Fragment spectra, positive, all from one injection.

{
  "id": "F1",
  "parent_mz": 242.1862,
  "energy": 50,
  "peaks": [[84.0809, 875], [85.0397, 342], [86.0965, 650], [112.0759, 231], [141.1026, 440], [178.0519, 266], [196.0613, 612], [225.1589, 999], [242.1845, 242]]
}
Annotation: Mass differences fit NH3 to 225.1589. Fragment formulas: 225.1589 C12H21N2O2+, 84.0809 C5H10N+. Ion C12H24N3O2+, likely [M+H]+ of C12H23N3O2; structure open. It comes off at 970 s.
Structure candidates for C12H23N3O2 [M+H]+, most likely first: 3-(4-aminobutyl)-6-(2-methylpropyl)piperazine-2,5-dione, CC(C)CC1NC(=O)C(CCCCN)NC1=O (0.34) | 3-(4-aminobutyl)-6-[(2S)-butan-2-yl]piperazine-2,5-dione, CCC(C)C1NC(=O)C(CCCCN)NC1=O (in silico) (0.12) | not listed (0.54)

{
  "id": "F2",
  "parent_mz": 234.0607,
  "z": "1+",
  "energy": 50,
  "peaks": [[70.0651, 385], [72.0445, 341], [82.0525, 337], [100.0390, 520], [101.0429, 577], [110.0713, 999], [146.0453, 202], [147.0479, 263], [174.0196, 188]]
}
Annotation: Fragment formulas: 100.0390 C4H6NO2+, 72.0445 C3H6NO+, 70.0651 C4H8N+. Ion formula probably C8H12NO7+. It comes off at 968 s.

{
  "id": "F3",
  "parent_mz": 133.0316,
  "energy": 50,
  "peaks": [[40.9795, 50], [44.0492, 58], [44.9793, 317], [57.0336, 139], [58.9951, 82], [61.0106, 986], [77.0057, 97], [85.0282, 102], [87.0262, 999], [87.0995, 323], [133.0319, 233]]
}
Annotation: Mass differences fit CH2O2 to 87.0262. Ion C5H9O2S+, likely [M+H]+ of C5H8O2S; structure open. The spectrum may be mixed. It comes off at 969 s.
Structure candidates for C5H8O2S [M+H]+, most likely first: 3-methylsulfanyloxolan-2-one, CSC1CCOC1=O (0.19) | not listed (0.81)

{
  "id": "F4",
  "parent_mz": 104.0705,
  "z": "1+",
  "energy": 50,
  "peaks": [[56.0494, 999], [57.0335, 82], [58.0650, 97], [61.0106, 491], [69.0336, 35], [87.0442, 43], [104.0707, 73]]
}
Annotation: Ion C4H10NO2+, likely [M+H]+ of C4H9NO2; structure open. It comes off at 975 s.
Structure candidates for C4H9NO2 [M+H]+, most likely first: (3-aminooxetan-3-yl)methanol, NC1(CO)COC1 (0.11) | not listed (0.89)

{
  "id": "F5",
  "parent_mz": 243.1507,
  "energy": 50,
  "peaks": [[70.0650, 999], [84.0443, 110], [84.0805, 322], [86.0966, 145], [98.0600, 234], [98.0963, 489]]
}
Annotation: By mass alone: 98.0963 C6H12N+, 98.0600 C5H8NO+, 84.0805 C5H10N+, 84.0443 C4H6NO+, 70.0650 C4H8N+. No formula scored well. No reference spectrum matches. The spectrum may be mixed. It comes off at 973 s.

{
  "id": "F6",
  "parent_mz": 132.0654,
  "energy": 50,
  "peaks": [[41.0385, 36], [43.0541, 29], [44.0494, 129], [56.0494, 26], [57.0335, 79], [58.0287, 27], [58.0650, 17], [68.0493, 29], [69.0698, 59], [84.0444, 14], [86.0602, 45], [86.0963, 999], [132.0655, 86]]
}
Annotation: Composition C5H10NO3+; not identified further. Much of the strong signal is not assigned to this ion. The spectrum may be mixed. It comes off at 970 s.

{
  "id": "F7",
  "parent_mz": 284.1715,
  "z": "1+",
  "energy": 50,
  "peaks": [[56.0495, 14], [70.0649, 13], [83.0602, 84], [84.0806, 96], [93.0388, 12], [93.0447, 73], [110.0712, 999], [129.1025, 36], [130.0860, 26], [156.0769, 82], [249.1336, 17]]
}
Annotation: Tentatively Histidinyl-Lysine, NCCCCC(NC(=O)C(N)Cc1c[nH]cn1)C(=O)O or a related isomer (C12H21N5O3, [M+H]+). Likely class: Carboxylic acids and derivatives. It comes off at 972 s.
Structure candidates for C12H21N5O3 [M+H]+, most likely first: Histidinyl-Lysine, NCCCCC(NC(=O)C(N)Cc1c[nH]cn1)C(=O)O (0.33) | lysylhistidine, NCCCCC(N)C(=O)NC(Cc1cnc[nH]1)C(=O)O (0.14) | not listed (0.53)

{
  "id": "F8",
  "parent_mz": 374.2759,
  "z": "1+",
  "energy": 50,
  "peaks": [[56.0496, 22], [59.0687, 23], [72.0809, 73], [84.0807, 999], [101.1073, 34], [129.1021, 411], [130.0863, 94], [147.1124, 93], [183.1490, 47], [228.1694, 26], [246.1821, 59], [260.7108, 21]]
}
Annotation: Fragment formulas: 129.1021 C6H13N2O+, 84.0807 C5H10N+. Tentatively lysylvalyllysine, CC(C)C(NC(=O)C(N)CCCCN)C(=O)NC(CCCCN)C(=O)O or a related isomer (C17H35N5O4, [M+H]+). Likely class: Polypeptides. It comes off at 970 s.
Structure candidates for C17H35N5O4 [M+H]+, most likely first: lysylvalyllysine, CC(C)C(NC(=O)C(N)CCCCN)C(=O)NC(CCCCN)C(=O)O (0.52) | not listed (0.48)

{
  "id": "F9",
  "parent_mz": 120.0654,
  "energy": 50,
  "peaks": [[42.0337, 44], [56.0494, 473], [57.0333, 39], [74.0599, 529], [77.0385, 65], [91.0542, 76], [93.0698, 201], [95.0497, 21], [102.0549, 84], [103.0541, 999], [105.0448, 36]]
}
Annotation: Mass differences fit CH2O2 to 74.0599, CH2O2 + H2O to 56.0494. Composition C4H10NO3+; not identified further. It comes off at 968 s.

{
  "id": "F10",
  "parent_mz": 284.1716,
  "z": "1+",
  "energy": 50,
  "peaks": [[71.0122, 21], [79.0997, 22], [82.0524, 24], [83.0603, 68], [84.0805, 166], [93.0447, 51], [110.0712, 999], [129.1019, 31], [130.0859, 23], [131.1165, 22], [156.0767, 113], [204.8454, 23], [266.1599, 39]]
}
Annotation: Tentatively Histidinyl-Lysine, NCCCCC(NC(=O)C(N)Cc1c[nH]cn1)C(=O)O or a related isomer (C12H21N5O3, [M+H]+). Likely class: Carboxylic acids and derivatives. It comes off at 968 s.
Structure candidates for C12H21N5O3 [M+H]+, most likely first: Histidinyl-Lysine, NCCCCC(NC(=O)C(N)Cc1c[nH]cn1)C(=O)O (0.33) | lysylhistidine, NCCCCC(N)C(=O)NC(Cc1cnc[nH]1)C(=O)O (0.14) | not listed (0.53)

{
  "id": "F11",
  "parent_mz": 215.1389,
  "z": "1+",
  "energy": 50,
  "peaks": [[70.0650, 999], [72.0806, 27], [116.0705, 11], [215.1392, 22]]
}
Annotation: [M+H]+ of C10H18N2O3; probably H-Pro-Val-OH, CC(C)C(NC(=O)C1CCCN1)C(=O)O or a near isomer. Likely class: Carboxylic acids and derivatives. It comes off at 968 s.
Structure candidates for C10H18N2O3 [M+H]+, most likely first: H-Pro-Val-OH, CC(C)C(NC(=O)C1CCCN1)C(=O)O (0.78) | not listed (0.22)

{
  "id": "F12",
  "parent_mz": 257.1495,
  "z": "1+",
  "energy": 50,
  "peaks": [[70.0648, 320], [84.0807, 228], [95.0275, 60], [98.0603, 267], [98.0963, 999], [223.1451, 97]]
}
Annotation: Peaks explained: 98.0963 C6H12N+, 98.0603 C5H8NO+, 84.0807 C5H10N+, 70.0648 C4H8N+. Ion C12H21N2O4+, likely [M+H]+ of C12H20N2O4; structure open. Likely class: Carboxylic acids and derivatives. It comes off at 967 s.
Structure candidates for C12H20N2O4 [M+H]+, most likely first: CCC(C)C(NC(=O)CN1CCCC1=O)C(=O)O (0.10) | CC(C)CC(NC(=O)C1CCCN1C=O)C(=O)O (in silico) (0.06) | CCC(C)C(NC(=O)C1CCCN1C=O)C(=O)O (in silico) (0.05) | CC(C)CC(NC(=O)CN1CCCC1=O)C(=O)O (0.03) | not listed (0.76)

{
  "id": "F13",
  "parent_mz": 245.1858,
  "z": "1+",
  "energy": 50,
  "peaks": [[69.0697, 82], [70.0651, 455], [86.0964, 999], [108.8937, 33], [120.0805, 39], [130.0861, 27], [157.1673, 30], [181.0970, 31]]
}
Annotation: Fragment formulas: 86.0964 C5H12N+, 70.0651 C4H8N+, 69.0697 C5H9+. Tentatively H-Leu-Ile-OH, CCC(C)C(NC(=O)C(N)CC(C)C)C(=O)O or a related isomer (C12H24N2O3, [M+H]+). Likely class: Carboxylic acids and derivatives. It comes off at 968 s.

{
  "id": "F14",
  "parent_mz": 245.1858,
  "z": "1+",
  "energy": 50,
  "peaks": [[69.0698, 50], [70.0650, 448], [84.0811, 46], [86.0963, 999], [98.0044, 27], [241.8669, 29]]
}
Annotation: Tentatively H-Leu-Ile-OH, CCC(C)C(NC(=O)C(N)CC(C)C)C(=O)O or a related isomer (C12H24N2O3, [M+H]+). Likely class: Carboxylic acids and derivatives. It comes off at 973 s.

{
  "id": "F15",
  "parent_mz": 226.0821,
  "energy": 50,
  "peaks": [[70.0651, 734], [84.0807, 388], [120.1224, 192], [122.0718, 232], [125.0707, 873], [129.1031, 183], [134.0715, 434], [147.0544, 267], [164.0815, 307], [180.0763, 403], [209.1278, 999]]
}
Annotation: Mass differences fit CH2O2 to 180.0763. Ion formula probably C9H12N3O4+. This spectrum alone may not be enough to confirm it. The spectrum may be mixed. It comes off at 973 s.

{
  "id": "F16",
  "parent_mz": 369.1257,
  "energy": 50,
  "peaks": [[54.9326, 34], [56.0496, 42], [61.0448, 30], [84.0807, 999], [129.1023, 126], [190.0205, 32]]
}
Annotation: Ion C12H25N4O5S2+, likely [M+H]+ of C12H24N4O5S2; structure open. It comes off at 974 s.
Structure candidates for C12H24N4O5S2 [M+H]+, most likely first: NCCCCC(N)C(=O)NC(CSSCC(N)C(=O)O)C(=O)O (in silico) (0.23) | not listed (0.77)

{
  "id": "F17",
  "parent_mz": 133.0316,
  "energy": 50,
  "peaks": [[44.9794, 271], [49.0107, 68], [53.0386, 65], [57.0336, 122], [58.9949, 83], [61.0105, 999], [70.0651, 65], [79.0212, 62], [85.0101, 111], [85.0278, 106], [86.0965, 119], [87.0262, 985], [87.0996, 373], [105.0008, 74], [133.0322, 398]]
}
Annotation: Mass differences fit CH2O2 to 87.0262. By mass alone: 57.0336 C3H5O+, 53.0386 C4H5+. No formula scored well. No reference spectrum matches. The spectrum may be mixed. It comes off at 973 s.

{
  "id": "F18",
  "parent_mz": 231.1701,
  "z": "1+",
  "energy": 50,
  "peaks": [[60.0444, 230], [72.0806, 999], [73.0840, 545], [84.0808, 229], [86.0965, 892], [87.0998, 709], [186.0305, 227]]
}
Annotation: Ion C11H23N2O3+, likely [M+H]+ of C11H22N2O3; structure open. Likely class: Carboxylic acids and derivatives. It comes off at 974 s.
Structure candidates for C11H22N2O3 [M+H]+, most likely first: Valylleucine, CC(C)CC(NC(=O)C(N)C(C)C)C(=O)O (0.13) | ValylIsoleucine, CCC(C)C(NC(=O)C(N)C(C)C)C(=O)O (0.09) | not listed (0.78)

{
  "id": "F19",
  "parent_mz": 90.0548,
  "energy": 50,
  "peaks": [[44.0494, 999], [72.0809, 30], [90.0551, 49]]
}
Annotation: Mass differences fit CH2O2 to 44.0494. Tentatively Alanine, CC(N)C(=O)O (C3H7NO2, [M+H]+). Likely class: Carboxylic acids and derivatives. It comes off at 971 s.
Structure candidates for C3H7NO2 [M+H]+, most likely first: Alanine, CC(N)C(=O)O (0.51) | Sarcosine, CNCC(=O)O (0.13) | not listed (0.36)

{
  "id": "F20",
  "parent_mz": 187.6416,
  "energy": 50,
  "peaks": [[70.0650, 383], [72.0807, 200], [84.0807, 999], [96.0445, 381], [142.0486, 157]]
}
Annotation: No formula scored well. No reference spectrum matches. It comes off at 972 s.

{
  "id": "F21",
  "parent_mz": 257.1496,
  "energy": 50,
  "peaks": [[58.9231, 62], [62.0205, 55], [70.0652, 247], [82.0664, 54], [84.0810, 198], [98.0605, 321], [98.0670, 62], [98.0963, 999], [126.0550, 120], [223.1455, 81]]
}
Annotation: Ion C12H21N2O4+, likely [M+H]+ of C12H20N2O4; structure open. Likely class: Carboxylic acids and derivatives. It comes off at 972 s.
Structure candidates for C12H20N2O4 [M+H]+, most likely first: CCC(C)C(NC(=O)CN1CCCC1=O)C(=O)O (0.10) | CC(C)CC(NC(=O)C1CCCN1C=O)C(=O)O (in silico) (0.06) | CCC(C)C(NC(=O)C1CCCN1C=O)C(=O)O (in silico) (0.05) | CC(C)CC(NC(=O)CN1CCCC1=O)C(=O)O (0.03) | not listed (0.76)

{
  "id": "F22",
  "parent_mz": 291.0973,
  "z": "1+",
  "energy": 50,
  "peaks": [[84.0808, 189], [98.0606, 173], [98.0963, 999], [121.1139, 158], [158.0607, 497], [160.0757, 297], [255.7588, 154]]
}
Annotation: Composition C14H15N2O5+; not identified further. A better scan would help confirm this. It comes off at 973 s.

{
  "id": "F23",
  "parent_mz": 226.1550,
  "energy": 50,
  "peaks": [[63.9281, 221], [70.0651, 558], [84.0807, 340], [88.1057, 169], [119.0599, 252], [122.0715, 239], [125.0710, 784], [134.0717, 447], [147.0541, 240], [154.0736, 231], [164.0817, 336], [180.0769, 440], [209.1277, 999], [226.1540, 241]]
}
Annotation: Mass differences fit NH3 to 209.1277. Fragment formulas: 209.1277 C11H17N2O2+, 125.0710 C6H9N2O+, 84.0807 C5H10N+, 70.0651 C4H8N+. Ion formula probably C11H20N3O2+. The spectrum may be mixed. It comes off at 970 s.

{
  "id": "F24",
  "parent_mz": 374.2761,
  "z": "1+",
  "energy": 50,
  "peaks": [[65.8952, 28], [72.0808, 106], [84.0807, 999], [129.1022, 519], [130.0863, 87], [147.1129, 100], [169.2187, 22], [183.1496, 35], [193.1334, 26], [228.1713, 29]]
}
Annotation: Tentatively lysylvalyllysine, CC(C)C(NC(=O)C(N)CCCCN)C(=O)NC(CCCCN)C(=O)O or a related isomer (C17H35N5O4, [M+H]+). Likely class: Polypeptides. It comes off at 975 s.
Structure candidates for C17H35N5O4 [M+H]+, most likely first: lysylvalyllysine, CC(C)C(NC(=O)C(N)CCCCN)C(=O)NC(CCCCN)C(=O)O (0.52) | not listed (0.48)

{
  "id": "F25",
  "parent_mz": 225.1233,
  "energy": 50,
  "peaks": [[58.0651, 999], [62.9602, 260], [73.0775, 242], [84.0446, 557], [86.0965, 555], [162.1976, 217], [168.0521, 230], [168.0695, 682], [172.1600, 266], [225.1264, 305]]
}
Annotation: Composition C11H17N2O3+; not identified further. A better scan would help confirm this. It comes off at 971 s.

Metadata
Sample origin: Escherichia coli
MS platform: Thermo Orbitrap Exploris 240
Sample: strain: clinical isolate; material: culture supernatant; time: 0 h; dose: 4x MIC
Data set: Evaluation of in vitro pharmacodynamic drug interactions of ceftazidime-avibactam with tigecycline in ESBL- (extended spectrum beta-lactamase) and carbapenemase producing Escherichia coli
